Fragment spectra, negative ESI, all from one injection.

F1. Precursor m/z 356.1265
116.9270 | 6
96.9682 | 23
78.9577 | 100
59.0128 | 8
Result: Best ion formula, uncertain: C16H23NO6P-.
Candidates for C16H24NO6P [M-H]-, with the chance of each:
- 0.10 CC(OP(=O)(O)O)C(NCc1ccc(C2CCCC2)cc1)C(=O)O (in silico)
- 0.90 other
Peaks:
- 59.0128 = C2H3O2-
- 78.9577 = O3P-
- 96.9682 = H2O4P-

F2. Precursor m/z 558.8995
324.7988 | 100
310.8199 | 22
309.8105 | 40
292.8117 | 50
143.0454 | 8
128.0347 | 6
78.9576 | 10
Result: Reads as inorganic or metal-containing ion.

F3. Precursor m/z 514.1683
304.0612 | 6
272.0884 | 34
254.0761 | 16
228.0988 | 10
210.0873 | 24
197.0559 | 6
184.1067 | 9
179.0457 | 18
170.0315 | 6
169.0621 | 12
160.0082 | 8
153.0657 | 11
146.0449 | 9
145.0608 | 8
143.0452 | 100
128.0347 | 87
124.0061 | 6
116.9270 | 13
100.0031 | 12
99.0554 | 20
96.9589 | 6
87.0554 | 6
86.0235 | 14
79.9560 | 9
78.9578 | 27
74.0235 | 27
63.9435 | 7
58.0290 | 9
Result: Low-mass fragments fit 153.0657 C7H9N2O2-, 146.0449 C5H8NO4-, 145.0608 C5H9N2O3-, 143.0452 C5H7N2O3-, 128.0347 C5H6NO3-, 100.0031 C3H2NO3-, 99.0554 C4H7N2O-, 87.0554 C3H7N2O-, 86.0235 C3H4NO2-, 74.0235 C2H4NO2-, 58.0290 C2H4NO-. Possible markers: 74.0235 (glycinate). Tentative formulas, best first: C22H24N7O8- (83% of fragment height).

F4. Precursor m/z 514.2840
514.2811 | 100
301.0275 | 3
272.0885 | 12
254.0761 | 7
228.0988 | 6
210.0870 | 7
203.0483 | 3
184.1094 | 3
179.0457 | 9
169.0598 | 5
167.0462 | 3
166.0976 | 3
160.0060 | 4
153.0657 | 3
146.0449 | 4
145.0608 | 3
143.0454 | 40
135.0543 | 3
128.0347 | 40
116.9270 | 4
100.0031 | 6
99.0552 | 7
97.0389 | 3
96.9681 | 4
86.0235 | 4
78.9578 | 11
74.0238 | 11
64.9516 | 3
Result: Low-mass fragments fit 153.0657 C7H9N2O2-, 146.0449 C5H8NO4-, 145.0608 C5H9N2O3-, 143.0454 C5H7N2O3-, 128.0347 C5H6NO3-, 100.0031 C3H2NO3-, 99.0552 C4H7N2O-, 86.0235 C3H4NO2-, 74.0238 C2H4NO2-. Possible markers: 74.0238 (glycinate).

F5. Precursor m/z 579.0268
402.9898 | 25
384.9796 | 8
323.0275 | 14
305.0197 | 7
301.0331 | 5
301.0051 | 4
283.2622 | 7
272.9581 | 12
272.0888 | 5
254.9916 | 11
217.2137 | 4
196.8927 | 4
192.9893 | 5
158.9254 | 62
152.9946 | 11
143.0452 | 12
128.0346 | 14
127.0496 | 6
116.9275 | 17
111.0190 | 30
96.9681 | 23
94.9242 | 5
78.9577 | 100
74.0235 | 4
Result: Tentatively Uridine 5'-diphosphoglucuronic acid, O=C(O)C1OC(OP(=O)(O)OP(=O)(O)OCC2OC(n3ccc(=O)[nH]c3=O)C(O)C2O)C(O)C(O)C1O or a related isomer (C15H22N2O18P2, [M-H]-).
Candidates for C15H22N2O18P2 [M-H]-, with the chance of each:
- 0.32 Uridine 5'-diphosphoglucuronic acid, O=C(O)C1OC(OP(=O)(O)OP(=O)(O)OCC2OC(n3ccc(=O)[nH]c3=O)C(O)C2O)C(O)C(O)C1O
- 0.09 O=C(OC1C(COP(=O)(O)OP(=O)(O)O)OC(n2ccc(=O)[nH]c2=O)C1O)C(=O)C(O)C(O)C(O)CO
- 0.07 O=CC(O)C(O)C(O)C(O)C(=O)OP(=O)(OCC1OC(n2ccc(=O)[nH]c2=O)C(O)C1O)OP(=O)(O)O
- 0.03 O=CC(O)C(O)C(O)C(OP(=O)(OCC1OC(n2ccc(=O)[nH]c2=O)C(O)C1O)OP(=O)(O)O)C(=O)O
- 0.49 other
Peaks:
- 74.0235 = C2H4NO2-
- 78.9577 = O3P-
- 96.9681 = H2O4P-
- 111.0190 = C4H3N2O2-
- 127.0496 = C5H7N2O2-
- 128.0346 = C5H6NO3-
- 143.0452 = C5H7N2O3-
- 152.9946 = C3H6O5P-
- 192.9893 = C5H6O6P-
- 301.0051 = C6H10N2O10P-
- 305.0197 = C14H10O6P-
- 384.9796 = C10H10O14P-
- 402.9898 = C10H12O15P-

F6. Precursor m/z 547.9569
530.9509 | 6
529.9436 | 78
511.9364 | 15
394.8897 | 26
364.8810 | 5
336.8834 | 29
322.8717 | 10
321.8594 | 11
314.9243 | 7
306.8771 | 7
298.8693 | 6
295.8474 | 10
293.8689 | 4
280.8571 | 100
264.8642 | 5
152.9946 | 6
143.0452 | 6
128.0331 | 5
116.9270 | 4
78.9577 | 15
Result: Reads as inorganic or metal-containing ion.

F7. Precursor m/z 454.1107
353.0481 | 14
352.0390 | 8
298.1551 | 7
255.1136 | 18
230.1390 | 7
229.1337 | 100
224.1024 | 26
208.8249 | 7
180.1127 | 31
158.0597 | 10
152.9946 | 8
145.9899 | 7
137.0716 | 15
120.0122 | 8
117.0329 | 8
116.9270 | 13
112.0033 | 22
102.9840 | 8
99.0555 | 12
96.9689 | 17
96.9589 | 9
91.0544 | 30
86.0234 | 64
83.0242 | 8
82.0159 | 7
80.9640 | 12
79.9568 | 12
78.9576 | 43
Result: Best ion formula, uncertain: C19H24N3O6S2-.
Peaks:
- 83.0242 = C3H3N2O-
- 86.0234 = C3H4NO2-
- 91.0544 = C7H7-
- 96.9589 = HO4S-
- 99.0555 = C4H7N2O-
- 112.0033 = C4H2NO3-
- 117.0329 = C8H5O-
- 120.0122 = C3H6NO2S-
- 137.0716 = C7H9N2O-
- 145.9899 = C4H4NO3S-
- 158.0597 = C10H8NO-
- 180.1127 = C9H14N3O-
- 224.1024 = C10H14N3O3-
- 229.1337 = C14H17N2O-
- 298.1551 = C17H20N3O2-
- 352.0390 = C14H14N3O4S2-

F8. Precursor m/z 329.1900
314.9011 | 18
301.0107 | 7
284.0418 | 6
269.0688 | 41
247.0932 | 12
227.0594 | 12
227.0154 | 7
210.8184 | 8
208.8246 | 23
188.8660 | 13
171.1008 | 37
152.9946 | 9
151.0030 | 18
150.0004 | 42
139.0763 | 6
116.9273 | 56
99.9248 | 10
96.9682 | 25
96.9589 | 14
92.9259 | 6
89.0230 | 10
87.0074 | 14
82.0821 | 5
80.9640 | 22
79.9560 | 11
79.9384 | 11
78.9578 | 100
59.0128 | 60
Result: Low-mass fragments fit 89.0230 C3H5O3-, 87.0074 C3H3O3-, 59.0128 C2H3O2-.

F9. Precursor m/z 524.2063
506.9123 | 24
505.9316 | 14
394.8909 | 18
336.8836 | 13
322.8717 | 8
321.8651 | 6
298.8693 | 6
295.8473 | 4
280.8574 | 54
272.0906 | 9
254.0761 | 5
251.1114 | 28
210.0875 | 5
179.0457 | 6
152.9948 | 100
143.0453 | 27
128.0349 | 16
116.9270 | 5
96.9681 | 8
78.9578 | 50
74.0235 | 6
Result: Low-mass fragments fit 143.0453 C5H7N2O3-, 128.0349 C5H6NO3-, 74.0235 C2H4NO2-.

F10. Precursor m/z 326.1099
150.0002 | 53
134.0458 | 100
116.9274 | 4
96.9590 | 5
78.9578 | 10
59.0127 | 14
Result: Tentatively Adenosine, Nc1ncnc2c1ncn2C1OC(CO)C(O)C1O (C10H13N5O4, [M+CH3COO]-). Likely class: Purine nucleosides. A better scan would help confirm this.
Candidates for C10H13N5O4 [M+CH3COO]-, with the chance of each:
- 0.67 Adenosine, Nc1ncnc2c1ncn2C1OC(CO)C(O)C1O
- 0.33 other
Peaks:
- 59.0127 = C2H3O2-

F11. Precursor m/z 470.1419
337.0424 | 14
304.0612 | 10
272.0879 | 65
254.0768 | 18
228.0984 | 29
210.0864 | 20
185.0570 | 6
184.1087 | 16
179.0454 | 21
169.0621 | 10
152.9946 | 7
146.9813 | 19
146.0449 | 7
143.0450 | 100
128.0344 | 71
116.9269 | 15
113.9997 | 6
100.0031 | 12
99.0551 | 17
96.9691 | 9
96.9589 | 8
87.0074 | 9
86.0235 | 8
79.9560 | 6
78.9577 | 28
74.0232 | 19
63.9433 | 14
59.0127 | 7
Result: Low-mass fragments fit 146.0449 C5H8NO4-, 143.0450 C5H7N2O3-, 128.0344 C5H6NO3-, 100.0031 C3H2NO3-, 99.0551 C4H7N2O-, 87.0074 C3H3O3-, 86.0235 C3H4NO2-, 59.0127 C2H3O2-.

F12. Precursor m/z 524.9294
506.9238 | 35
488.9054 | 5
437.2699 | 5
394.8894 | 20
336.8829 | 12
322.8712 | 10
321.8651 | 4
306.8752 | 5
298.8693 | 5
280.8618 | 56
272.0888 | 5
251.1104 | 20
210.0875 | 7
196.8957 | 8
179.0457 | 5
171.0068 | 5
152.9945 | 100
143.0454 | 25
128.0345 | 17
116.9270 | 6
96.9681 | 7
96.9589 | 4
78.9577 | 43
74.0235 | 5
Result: Reads as inorganic or metal-containing ion.

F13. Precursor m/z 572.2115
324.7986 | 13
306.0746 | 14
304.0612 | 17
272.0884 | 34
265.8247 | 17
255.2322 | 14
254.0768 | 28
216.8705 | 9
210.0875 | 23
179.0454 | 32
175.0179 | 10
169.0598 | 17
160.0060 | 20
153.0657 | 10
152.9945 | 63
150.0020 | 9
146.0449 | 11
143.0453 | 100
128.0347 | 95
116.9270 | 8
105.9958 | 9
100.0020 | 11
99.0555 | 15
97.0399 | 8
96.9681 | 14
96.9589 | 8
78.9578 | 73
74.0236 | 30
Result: Low-mass fragments fit 153.0657 C7H9N2O2-, 146.0449 C5H8NO4-, 143.0453 C5H7N2O3-, 128.0347 C5H6NO3-, 99.0555 C4H7N2O-, 97.0399 C4H5N2O-, 74.0236 C2H4NO2-. Possible markers: 74.0236 (glycinate).

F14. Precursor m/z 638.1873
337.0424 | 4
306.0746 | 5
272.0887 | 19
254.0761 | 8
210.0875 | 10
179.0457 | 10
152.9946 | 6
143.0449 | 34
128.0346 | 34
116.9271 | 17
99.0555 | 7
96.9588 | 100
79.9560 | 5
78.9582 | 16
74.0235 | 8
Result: Low-mass fragments fit 143.0449 C5H7N2O3-, 128.0346 C5H6NO3-, 99.0555 C4H7N2O-, 74.0235 C2H4NO2-.

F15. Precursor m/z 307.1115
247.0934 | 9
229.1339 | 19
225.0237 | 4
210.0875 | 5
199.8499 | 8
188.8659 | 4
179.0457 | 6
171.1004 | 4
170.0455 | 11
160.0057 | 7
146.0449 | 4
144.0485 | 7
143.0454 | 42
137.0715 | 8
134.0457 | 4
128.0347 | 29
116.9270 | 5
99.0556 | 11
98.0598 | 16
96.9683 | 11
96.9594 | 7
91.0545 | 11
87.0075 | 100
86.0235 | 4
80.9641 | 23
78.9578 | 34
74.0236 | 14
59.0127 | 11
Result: Best ion formula, uncertain: C15H19N2O3S-.
Candidates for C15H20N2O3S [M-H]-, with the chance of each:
- 0.32 benzylpenilloic acid, CC1(C)SC(CNC(=O)Cc2ccccc2)NC1C(=O)O
- 0.68 other
Peaks:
- 59.0127 = C2H3O2-
- 74.0236 = C2H4NO2-
- 80.9641 = HO3S-
- 86.0235 = C3H4NO2-
- 87.0075 = C3H3O3-
- 91.0545 = C7H7-
- 98.0598 = C5H8NO-
- 99.0556 = C4H7N2O-
- 128.0347 = C5H6NO3-
- 137.0715 = C7H9N2O-
- 143.0454 = C5H7N2O3-
- 160.0057 = C5H6NO3S-
- 171.1004 = C9H15O3-
- 179.0457 = C8H7N2O3-
- 229.1339 = C14H17N2O-

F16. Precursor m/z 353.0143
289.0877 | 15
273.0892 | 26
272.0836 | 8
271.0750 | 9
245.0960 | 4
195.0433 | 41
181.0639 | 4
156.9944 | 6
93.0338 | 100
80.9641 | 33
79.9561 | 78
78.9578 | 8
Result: Low-mass fragments fit 93.0338 C6H5O-. Possible markers: 93.0338 (phenolate). Tentative formulas, best first: C15H13O6S2- (50% of fragment height).

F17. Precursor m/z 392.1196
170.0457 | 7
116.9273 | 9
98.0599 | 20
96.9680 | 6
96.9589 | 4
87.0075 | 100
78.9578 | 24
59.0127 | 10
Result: C15H22NO11-; most likely C15H23NO11 as [M-H]-. No structure assigned.
Candidates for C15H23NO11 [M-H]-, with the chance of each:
- 0.09 CC(=O)NC1C(O)CC(O)(C(=O)O)OC1C(O)C(COC(C)=O)OC(C)=O
- 0.07 CC(=O)NC1C(O)CC(O)(C(=O)O)OC1C(OC(C)=O)C(O)COC(C)=O
- 0.84 other
Peaks:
- 59.0127 = C2H3O2-
- 87.0075 = C3H3O3-
- 98.0599 = C5H8NO-

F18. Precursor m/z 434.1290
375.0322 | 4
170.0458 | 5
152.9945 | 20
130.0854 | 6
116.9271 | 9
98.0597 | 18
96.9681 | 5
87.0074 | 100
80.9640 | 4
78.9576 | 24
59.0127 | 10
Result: Best ion formula, uncertain: C17H24NO12-.
Peaks:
- 59.0127 = C2H3O2-
- 87.0074 = C3H3O3-
- 98.0597 = C5H8NO-
- 130.0854 = C6H12NO2-

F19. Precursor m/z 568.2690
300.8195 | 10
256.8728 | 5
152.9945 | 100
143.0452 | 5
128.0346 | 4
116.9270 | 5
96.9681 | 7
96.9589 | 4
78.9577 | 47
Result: C28H43NO9P-; most likely C28H44NO9P as [M-H]-. No structure assigned. Likely class: Glycerophospholipids.
Peaks:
- 78.9577 = O3P-
- 96.9681 = H2O4P-
- 128.0346 = C5H6NO3-
- 152.9945 = C3H6O5P-

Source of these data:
Organism listed for the study: Rattus norvegicus
Mass spectrometer: Thermo Q Exactive HF-X Orbitrap
Preparation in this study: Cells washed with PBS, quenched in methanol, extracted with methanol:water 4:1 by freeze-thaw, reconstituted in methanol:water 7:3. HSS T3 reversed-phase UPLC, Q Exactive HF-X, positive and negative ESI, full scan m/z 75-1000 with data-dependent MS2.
Run details: method: negative ion mode, reversed phase HSS T3; chromatography: Reversed phase; ACQUITY UPLC HSS T3 (100 x 2.1mm,1.8um); material: Rat H9C2 cell line
Title: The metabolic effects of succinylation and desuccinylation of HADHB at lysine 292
